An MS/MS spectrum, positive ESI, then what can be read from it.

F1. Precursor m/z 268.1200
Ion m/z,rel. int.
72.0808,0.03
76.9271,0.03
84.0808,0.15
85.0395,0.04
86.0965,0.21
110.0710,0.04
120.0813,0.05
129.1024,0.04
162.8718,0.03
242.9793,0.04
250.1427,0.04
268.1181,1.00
Small ions: 129.1024 C6H13N2O+, 120.0813 C8H10N+, 110.0710 C5H8N3+, 86.0965 C5H12N+, 85.0395 C3H5N2O+, 84.0808 C5H10N+, 72.0808 C4H10N+. Ranked ion formulas (unconfirmed): C14H14N5O+, score 0.22. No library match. Elutes at 123 s.

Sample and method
Source: Mus musculus
MS platform: Q Exactive
Sample metadata: strain: C57BL/6N; method: C18 reverse phase, positive mode, Q Exactive; latitude and longitude as deposited: 42.06 N, 87.67 W; material: stool; sleep: sleep deprivation; treatment: MV; time: necropsy; extract: methanol-water (1:1)
Data set: ONR Primary - Stool
Repository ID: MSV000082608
